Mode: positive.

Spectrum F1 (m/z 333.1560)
ABUNDANT, over 25%	70.066 [C4H8N+], 83.061 [C4H7N2+], 84.045 [C4H6NO+], 84.081 [C5H10N+], 86.097 [C5H12N+], 130.065 [C9H8N+], 188.071 [C11H10NO2+ (C5H11N3O2 lost)], 205.098 [C11H13N2O2+ (C5H8N2O2 lost)], 270.125 [C15H16N3O2+ (CH5NO2 lost)], 315.146 [C16H19N4O3+ (H2O lost)], 316.130 [C16H18N3O4+ (NH3 lost)]
LESS ABUNDANT, 5 to 25%	72.081 [C4H10N+], 101.071 [C4H9N2O+], 110.071 [C5H8N3+], 112.088 [C5H10N3+], 120.081 [C8H10N+], 129.102 [C6H13N2O+], 132.081 [C9H10N+], 185.164, 187.086, 225.103 [C14H13N2O+ (C2H8N2O3 lost)], 298.120 [C16H16N3O3+ (H2O + NH3 lost)]
Annotation: [M+H]+ of C16H20N4O4; a weak lead is Glutaminyl-tryptophan, NC(=O)CCC(N)C(=O)NC(Cc1c[nH]c2ccccc12)C(=O)O or something close to it. (p = 0.63). RT 1.5 min.
Structure candidates for C16H20N4O4 [M+H]+, most likely first: Glutaminyl-tryptophan, NC(=O)CCC(N)C(=O)NC(Cc1c[nH]c2ccccc12)C(=O)O, p=63% | NC(=O)C(N)CCC(=O)NC(Cc1c[nH]c2ccccc12)C(=O)O, p=4% | none of these, p=33%

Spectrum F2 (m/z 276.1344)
ABUNDANT, over 25%	188.071 [C11H10NO2+ (C3H8N2O lost)], 205.098 [C11H13N2O2+ (C3H5NO lost)]
LESS ABUNDANT, 5 to 25%	70.066 [C4H8N+], 84.081 [C5H10N+ (C9H8N2O3 lost)], 86.097 [C5H12N+ (C9H6N2O3 lost)], 99.055 [C4H7N2O+ (C10H11NO2 lost)], 120.081 [C8H10N+ (C6H8N2O3 lost)], 146.060 [C9H8NO+ (C5H10N2O2 lost)], 253.881, 276.135 [C14H18N3O3+ (precursor)]
LOW ABUNDANCE, up to 5%	72.081, 84.044, 129.103, 130.066, 132.081, 136.076, 187.087, 189.074, 197.891, 215.902, 226.894, 230.130
Annotation: Likely Alanyl-tryptophan, CC(N)C(=O)NC(Cc1c[nH]c2ccccc12)C(=O)O or a close isomer (C14H17N3O3, [M+H]+). (p = 0.72). RT 1.5 min.
Structure candidates for C14H17N3O3 [M+H]+, most likely first: Alanyl-tryptophan, CC(N)C(=O)NC(Cc1c[nH]c2ccccc12)C(=O)O, p=72% | none of these, p=28%

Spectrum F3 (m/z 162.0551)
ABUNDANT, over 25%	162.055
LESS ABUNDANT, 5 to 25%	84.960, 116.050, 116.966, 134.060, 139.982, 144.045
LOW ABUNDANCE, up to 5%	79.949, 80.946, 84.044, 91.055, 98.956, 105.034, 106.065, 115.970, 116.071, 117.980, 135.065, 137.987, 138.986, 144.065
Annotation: Composition C9H8NO2+; not identified further. Possibly formed in the source. RT 1.5 min.

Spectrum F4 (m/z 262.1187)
ABUNDANT, over 25%	86.097 [C5H12N+ (C8H4N2O3 lost)], 104.053, 132.081 [C9H10N+ (C4H6N2O3 lost)], 188.071 [C11H10NO2+ (C2H6N2O lost)], 205.098 [C11H13N2O2+ (C2H3NO lost)]
LESS ABUNDANT, 5 to 25%	56.050 [C3H6N+], 70.066 [C4H8N+ (C9H8N2O3 lost)], 72.081 [C4H10N+ (C9H6N2O3 lost)], 84.081 [C5H10N+ (C8H6N2O3 lost)], 85.040 [C3H5N2O+ (C10H11NO2 lost)], 120.081 [C8H10N+ (C5H6N2O3 lost)], 129.102, 130.065 [C9H8N+ (C4H8N2O3 lost)], 146.061 [C9H8NO+ (C4H8N2O2 lost)], 159.092 [C10H11N2+ (C3H5NO3 lost)], 216.114 [C12H14N3O+ (CH2O2 lost)]
LOW ABUNDANCE, up to 5%	85.065, 91.990, 93.932, 136.076 [C8H10NO+ (C5H6N2O2 lost)], 244.108 [C13H14N3O2+ (H2O lost)], 262.118 [C13H16N3O3+ (precursor)]
Annotation: Likely Glycyl-tryptophan, NCC(=O)NC(Cc1c[nH]c2ccccc12)C(=O)O or a close isomer (C13H15N3O3, [M+H]+). (p = 0.73). RT 1.5 min.
Structure candidates for C13H15N3O3 [M+H]+, most likely first: Glycyl-tryptophan, NCC(=O)NC(Cc1c[nH]c2ccccc12)C(=O)O, p=73% | none of these, p=27%

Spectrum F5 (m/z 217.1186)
ABUNDANT, over 25%	70.066 [C4H8N+ (C5H9NO4 lost)]
LESS ABUNDANT, 5 to 25%	86.097 [C5H12N+ (C4H5NO4 lost)], 123.024, 144.081, 157.026, 194.943, 217.122
LOW ABUNDANCE, up to 5%	56.050, 56.965, 72.005, 121.028, 158.030, 205.880
Annotation: Likely formula C9H16N2O4 ([M+H]+, ion C9H17N2O4+). Likely class: Carboxylic acids and derivatives. (p = 0.89). RT 1.5 min.
Structure candidates for C9H16N2O4 [M+H]+, most likely first: prolylthreonine, CC(O)C(NC(=O)C1CCCN1)C(=O)O, p=8% | 2-amino-4-[(2S)-pyrrolidine-2-carbonyl]oxybutanoic acid, NC(CCOC(=O)C1CCCN1)C(=O)O, p=3% | none of these, p=89%

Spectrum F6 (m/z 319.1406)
ABUNDANT, over 25%	86.097 [C5H12N+], 130.065 [C9H8N+ (C6H11N3O4 lost)], 188.071 [C11H10NO2+ (C4H9N3O2 lost)], 285.088
LESS ABUNDANT, 5 to 25%	70.066 [C4H8N+], 84.081 [C5H10N+], 87.056 [C3H7N2O+], 120.081 [C8H10N+ (C7H9N3O4 lost)], 129.103 [C6H13N2O+ (C9H6N2O3 lost)], 146.060 [C9H8NO+ (C6H11N3O3 lost)], 159.092 [C10H11N2+ (C5H8N2O4 lost)], 205.098 [C11H13N2O2+ (C4H6N2O2 lost)], 239.083 [C14H11N2O2+ (CH8N2O2 lost)], 243.078, 260.103 [C13H14N3O3+ (C2H5NO lost)], 273.135 [C14H17N4O2+ (CH2O2 lost)], 302.114 [C15H16N3O4+ (NH3 lost)]
LOW ABUNDANCE, up to 5%	88.039 [C3H6NO2+], 189.074, 250.987, 256.109, 284.103
Annotation: Likely Asn-Trp, NC(=O)CC(N)C(=O)NC(Cc1c[nH]c2ccccc12)C(=O)O or a close isomer (C15H18N4O4, [M+H]+). (p = 0.74). RT 1.6 min.
Structure candidates for C15H18N4O4 [M+H]+, most likely first: Asn-Trp, NC(=O)CC(N)C(=O)NC(Cc1c[nH]c2ccccc12)C(=O)O, p=74% | none of these, p=26%

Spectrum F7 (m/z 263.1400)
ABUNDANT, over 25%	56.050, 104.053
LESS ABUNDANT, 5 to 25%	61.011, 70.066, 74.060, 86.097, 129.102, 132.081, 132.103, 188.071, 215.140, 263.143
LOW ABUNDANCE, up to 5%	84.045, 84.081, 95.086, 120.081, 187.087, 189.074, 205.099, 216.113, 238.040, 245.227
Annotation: Composition C14H19N2O3+; not identified further. This scan alone may not settle the call. Much of the strong signal is not assigned to this ion. RT 1.6 min.

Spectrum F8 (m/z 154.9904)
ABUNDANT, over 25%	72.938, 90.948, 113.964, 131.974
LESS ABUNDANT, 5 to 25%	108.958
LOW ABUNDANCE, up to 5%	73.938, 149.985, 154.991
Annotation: Likely inorganic or metal-containing ion. (p = 0.80). RT 1.6 min.

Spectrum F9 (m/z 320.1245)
ABUNDANT, over 25%	86.097 [C5H12N+], 130.065 [C9H8N+ (C6H10N2O5 lost)], 188.071 [C11H10NO2+ (C4H8N2O3 lost)]
LESS ABUNDANT, 5 to 25%	70.066 [C4H8N+], 84.045 [C4H6NO+], 84.081 [C5H10N+], 88.040 [C3H6NO2+], 110.071 [C5H8N3+], 120.081 [C8H10N+], 129.102 [C6H13N2O+ (C9H5NO4 lost)], 132.081 [C9H10N+ (C6H8N2O5 lost)], 143.046 [C5H7N2O3+ (C10H11NO2 lost)], 146.060 [C9H8NO+ (C6H10N2O4 lost)], 159.092 [C10H11N2+ (C5H7NO5 lost)], 205.097 [C11H13N2O2+ (C4H5NO3 lost)], 243.077 [C13H11N2O3+ (C2H7NO2 lost)], 274.118 [C14H16N3O3+ (CH2O2 lost)], 285.087 [C15H13N2O4+ (H2O + NH3 lost)], 302.113 [C15H16N3O4+ (H2O lost)]
LOW ABUNDANCE, up to 5%	189.074, 250.988, 284.105
Annotation: Likely aspartyltryptophan, NC(CC(=O)O)C(=O)NC(Cc1c[nH]c2ccccc12)C(=O)O or a close isomer (C15H17N3O5, [M+H]+). Likely class: Carboxylic acids and derivatives. (p = 0.72). RT 1.7 min.
Structure candidates for C15H17N3O5 [M+H]+, most likely first: aspartyltryptophan, NC(CC(=O)O)C(=O)NC(Cc1c[nH]c2ccccc12)C(=O)O, p=72% | NC(CC(=O)NC(Cc1c[nH]c2ccccc12)C(=O)O)C(=O)O, p=3% | none of these, p=25%

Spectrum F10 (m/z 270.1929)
ABUNDANT, over 25%	70.066 [C4H8N+], 86.097 [C5H12N+ (C7H12N4O2 lost)], 112.087 [C5H10N3+ (C7H14N2O2 lost)], 157.109 [C6H13N4O+ (C6H11NO lost)], 183.150 [C10H19N2O+ (C2H5N3O lost)], 225.171 [C11H21N4O+ (CH3NO lost)], 242.198 [C11H24N5O+ (CO lost)], 270.193 [C12H24N5O2+ (precursor)]
LESS ABUNDANT, 5 to 25%	72.081 [C4H10N+ (C8H14N4O2 lost)], 84.081 [C5H10N+ (C7H14N4O2 lost)], 110.072 [C5H8N3+ (C7H16N2O2 lost)], 115.087 [C5H11N2O+ (C7H13N3O lost)], 120.081 [C8H10N+ (C4H14N4O2 lost)], 129.102 [C6H13N2O+ (C6H11N3O lost)], 138.128 [C9H16N+ (C3H8N4O2 lost)], 140.083, 152.116, 156.077 [C6H10N3O2+ (C6H14N2 lost)], 166.060, 211.145 [C11H19N2O2+ (CH5N3 lost)], 253.165, 261.863
Annotation: [M+H]+ of C12H23N5O2; a weak lead is cyclo(L-Leu-Arg), CC(C)CC1NC(=O)C(CCCNC(=N)N)NC1=O or something close to it. Likely class: Carboxylic acids and derivatives. (p = 0.53). RT 1.7 min.
Structure candidates for C12H23N5O2 [M+H]+, most likely first: cyclo(L-Leu-Arg), CC(C)CC1NC(=O)C(CCCNC(=N)N)NC1=O, p=53% | CCC(C)C1NC(=O)C(CCCNC(=N)N)NC1=O (in silico), p=5% | none of these, p=42%

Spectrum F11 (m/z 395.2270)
ABUNDANT, over 25%	86.097 [C5H12N+], 129.102 [C6H13N2O+], 395.228 [C17H32N4NaO5+ (precursor)]
LESS ABUNDANT, 5 to 25%	53.928, 70.065 [C4H8N+], 72.081 [C4H10N+], 84.081 [C5H10N+], 120.081 [C8H10N+], 140.071 [C7H10NO2+], 307.774
Annotation: Likely formula C17H32N4O5 ([M+Na]+, ion C17H32N4NaO5+). This ion alone may not settle the call. (p = 0.82). RT 1.7 min.

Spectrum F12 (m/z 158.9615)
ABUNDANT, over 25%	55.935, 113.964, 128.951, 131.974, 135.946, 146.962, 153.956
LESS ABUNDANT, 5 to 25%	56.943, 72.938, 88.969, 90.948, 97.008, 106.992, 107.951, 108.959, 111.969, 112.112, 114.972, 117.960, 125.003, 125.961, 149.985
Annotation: Likely inorganic or metal-containing ion. (p = 0.80). RT 1.7 min.

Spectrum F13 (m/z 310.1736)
ABUNDANT, over 25%	72.081 [C4H10N+], 84.081 [C5H10N+], 86.097 [C5H12N+], 310.174 [C13H25N3NaO4+ (precursor)]
LESS ABUNDANT, 5 to 25%	70.066 [C4H8N+], 84.045 [C4H6NO+], 110.072 [C5H8N3+], 110.107, 120.081 [C8H10N+ (C5H15N2NaO4 lost)], 129.102 [C6H13N2O+ (C7H12NNaO3 lost)], 132.902, 136.075, 158.119 [C8H16NO2+ (C5H9N2NaO2 lost)], 164.836
Annotation: Ion formula probably C13H25N3NaO4+. (p = 0.51). RT 1.8 min.

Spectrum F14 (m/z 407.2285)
ABUNDANT, over 25%	70.065 [C4H8N+], 86.097 [C5H12N+], 120.081 [C8H10N+], 130.050 [C5H8NO3+], 147.077 [C5H11N2O3+]
LESS ABUNDANT, 5 to 25%	72.081 [C4H10N+], 84.045 [C4H6NO+], 84.081 [C5H10N+], 101.071 [C4H9N2O+], 110.071 [C5H8N3+], 111.921, 129.102 [C6H13N2O+], 233.165 [C14H21N2O+ (C6H10N2O4 lost)], 289.077, 294.144 [C14H20N3O4+ (C6H11NO lost)]
LOW ABUNDANCE, up to 5%	50.920
Annotation: [M+H]+ of C20H30N4O5; a weak lead is Leu-Phe-Gln, CC(C)CC(N)C(=O)NC(Cc1ccccc1)C(=O)NC(CCC(N)=O)C(=O)O or something close to it. Likely class: Polypeptides. (p = 0.53). RT 1.8 min.
Structure candidates for C20H30N4O5 [M+H]+, most likely first: Leu-Phe-Gln, CC(C)CC(N)C(=O)NC(Cc1ccccc1)C(=O)NC(CCC(N)=O)C(=O)O, p=21% | Ile-Phe-Gln, CCC(C)C(N)C(=O)NC(Cc1ccccc1)C(=O)NC(CCC(N)=O)C(=O)O, p=18% | none of these, p=61%

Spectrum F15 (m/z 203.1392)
ABUNDANT, over 25%	86.097 [C5H12N+ (C4H7NO3 lost)], 143.118 [C7H15N2O+ (C2H4O2 lost)], 146.118 [C7H16NO2+ (C2H3NO lost)]
LESS ABUNDANT, 5 to 25%	70.066 [C4H8N+ (C5H11NO3 lost)]
LOW ABUNDANCE, up to 5%	84.081 [C5H10N+ (C4H9NO3 lost)], 120.081, 129.138, 132.102
Annotation: [M+H]+ of C9H18N2O3; a weak lead is methyl (2S)-2-[(2-aminoacetyl)amino]-4-methylpentanoate, COC(=O)C(CC(C)C)NC(=O)CN or something close to it. Likely class: Carboxylic acids and derivatives. (p = 0.66). RT 1.8 min.
Structure candidates for C9H18N2O3 [M+H]+, most likely first: methyl (2S)-2-[(2-aminoacetyl)amino]-4-methylpentanoate, COC(=O)C(CC(C)C)NC(=O)CN, p=66% | methyl (2S,3S)-2-[(2-aminoacetyl)amino]-3-methylpentanoate, CCC(C)C(NC(=O)CN)C(=O)OC, p=3% | none of these, p=31%

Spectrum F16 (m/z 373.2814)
ABUNDANT, over 25%	84.081 [C5H10N+], 86.097 [C5H12N+], 129.102 [C6H13N2O+], 373.282 [C18H37N4O4+ (precursor)]
LESS ABUNDANT, 5 to 25%	70.066 [C4H8N+], 72.081 [C4H10N+], 101.107 [C5H13N2+], 110.072 [C5H8N3+], 147.077 [C5H11N2O3+], 197.165 [C11H21N2O+ (C7H16N2O3 lost)], 199.181 [C11H23N2O+ (C7H14N2O3 lost)], 227.176 [C12H23N2O2+ (C6H14N2O2 lost)]
LOW ABUNDANCE, up to 5%	60.045, 84.044, 102.055, 120.081, 130.106, 136.076, 225.160, 242.187 [C12H24N3O2+ (C6H13NO2 lost)], 245.186, 265.060
Annotation: [M+H]+ of C18H36N4O4; a weak lead is Lys-Ile-Leu, CCC(C)C(NC(=O)C(N)CCCCN)C(=O)NC(CC(C)C)C(=O)O or something close to it. Likely class: Polypeptides. (p = 0.52). RT 1.9 min.

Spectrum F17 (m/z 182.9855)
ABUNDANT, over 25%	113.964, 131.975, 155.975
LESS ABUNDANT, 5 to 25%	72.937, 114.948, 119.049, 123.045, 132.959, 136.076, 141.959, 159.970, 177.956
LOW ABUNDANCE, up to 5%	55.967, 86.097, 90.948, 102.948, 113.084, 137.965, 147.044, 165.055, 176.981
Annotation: Likely inorganic or metal-containing ion. (p = 0.80). RT 1.9 min.

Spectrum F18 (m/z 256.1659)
ABUNDANT, over 25%	70.066 [C4H8N+ (C8H14N2O3 lost)], 83.061 [C4H7N2+ (C8H15NO3 lost)], 86.097 [C5H12N+ (C7H10N2O3 lost)], 140.068, 196.145 [C10H18N3O+ (C2H4O2 lost)], 256.166 [C12H22N3O3+ (precursor)]
LESS ABUNDANT, 5 to 25%	72.081 [C4H10N+ (C8H12N2O3 lost)], 84.045 [C4H6NO+ (C8H16N2O2 lost)], 84.081 [C5H10N+ (C7H12N2O3 lost)], 110.072 [C5H8N3+ (C7H14O3 lost)], 120.081 [C8H10N+ (C4H12N2O3 lost)], 146.118 [C7H16NO2+ (C5H6N2O lost)], 197.129 [C10H17N2O2+ (C2H5NO lost)]
LOW ABUNDANCE, up to 5%	55.055, 56.050, 60.045, 87.056, 129.102, 156.077, 173.129, 243.151, 249.099
Annotation: Ion formula probably C12H22N3O3+. This ion alone may not settle the call. (p = 0.90). RT 2.0 min.

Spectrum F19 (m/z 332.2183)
ABUNDANT, over 25%	70.066 [C4H8N+], 129.102 [C6H13N2O+], 173.129 [C8H17N2O2+ (C7H13NO3 lost)]
LESS ABUNDANT, 5 to 25%	72.081 [C4H10N+], 74.060 [C3H8NO+], 84.045 [C4H6NO+], 84.081 [C5H10N+], 86.097 [C5H12N+], 101.071 [C4H9N2O+], 110.071 [C5H8N3+], 120.081 [C8H10N+], 128.107 [C7H14NO+], 136.076 [C8H10NO+ (C7H20N2O4 lost)], 173.075, 201.123 [C9H17N2O3+ (C6H13NO2 lost)]
LOW ABUNDANCE, up to 5%	56.050, 87.056, 121.084, 132.102, 143.118, 187.145, 201.070
Annotation: Likely formula C15H29N3O5 ([M+H]+, ion C15H30N3O5+). (p = 0.95). RT 2.0 min.
Structure candidates for C15H29N3O5 [M+H]+, most likely first: Thr-Val-Leu, CC(C)CC(NC(=O)C(NC(=O)C(N)C(C)O)C(C)C)C(=O)O, p=20% | Thr-Val-Ile, CCC(C)C(NC(=O)C(NC(=O)C(N)C(C)O)C(C)C)C(=O)O, p=14% | none of these, p=66%

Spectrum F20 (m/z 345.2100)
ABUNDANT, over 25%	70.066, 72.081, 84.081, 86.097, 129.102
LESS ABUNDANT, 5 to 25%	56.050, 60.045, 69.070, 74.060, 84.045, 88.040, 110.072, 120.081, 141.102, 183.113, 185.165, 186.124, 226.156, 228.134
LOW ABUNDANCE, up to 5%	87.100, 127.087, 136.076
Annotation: Low-mass fragments fit 141.102 C7H13N2O+, 129.102 C6H13N2O+, 120.081 C8H10N+, 110.072 C5H8N3+, 88.040 C3H6NO2+, 86.097 C5H12N+, 84.081 C5H10N+, 84.045 C4H6NO+, 74.060 C3H8NO+, 72.081 C4H10N+, 70.066 C4H8N+, 69.070 C5H9+, 60.045 C2H6NO+, 56.050 C3H6N+. Commonly read as 86.097 (leucine or isoleucine immonium), 84.081 (lysine or pipecolate immonium), 70.066 (proline immonium), though other structures fit. RT 2.1 min.

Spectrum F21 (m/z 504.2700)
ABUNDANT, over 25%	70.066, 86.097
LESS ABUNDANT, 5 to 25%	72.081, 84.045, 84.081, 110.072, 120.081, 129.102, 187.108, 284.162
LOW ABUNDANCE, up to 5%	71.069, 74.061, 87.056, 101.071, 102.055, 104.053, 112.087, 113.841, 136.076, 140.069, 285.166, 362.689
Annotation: Low-mass fragments fit 129.102 C6H13N2O+, 120.081 C8H10N+, 110.072 C5H8N3+, 86.097 C5H12N+, 84.081 C5H10N+, 84.045 C4H6NO+, 72.081 C4H10N+, 70.066 C4H8N+. Commonly read as 86.097 (leucine or isoleucine immonium), 70.066 (proline immonium), though other structures fit. Candidate ion formulas, none certain: C26H38N3O7+ 0.32. RT 2.1 min.

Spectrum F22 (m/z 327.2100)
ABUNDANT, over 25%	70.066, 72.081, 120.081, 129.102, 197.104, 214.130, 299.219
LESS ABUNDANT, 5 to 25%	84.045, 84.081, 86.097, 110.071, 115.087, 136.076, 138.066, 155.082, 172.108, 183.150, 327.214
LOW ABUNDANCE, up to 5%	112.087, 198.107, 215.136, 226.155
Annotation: Low-mass fragments fit 172.108 C7H14N3O2+, 155.082 C7H11N2O2+, 136.076 C8H10NO+, 129.102 C6H13N2O+, 120.081 C8H10N+, 115.087 C5H11N2O+, 110.071 C5H8N3+, 86.097 C5H12N+, 84.081 C5H10N+, 84.045 C4H6NO+, 72.081 C4H10N+, 70.066 C4H8N+. Commonly read as 120.081 (phenylalanine immonium), 86.097 (leucine or isoleucine immonium), 84.081 (lysine or pipecolate immonium), though other structures fit. RT 2.2 min.

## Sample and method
Organism: Mus musculus
MS platform: Q Exactive
Preparation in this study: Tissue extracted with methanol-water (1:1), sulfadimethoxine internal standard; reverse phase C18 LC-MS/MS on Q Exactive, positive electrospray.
Sample metadata: material: stomach; extract: methanol-water (1:1); method: reverse phase C18, positive ESI, Q Exactive
Project: ABX 3D Mouse Plates 1-16
Tags: 3DMouse
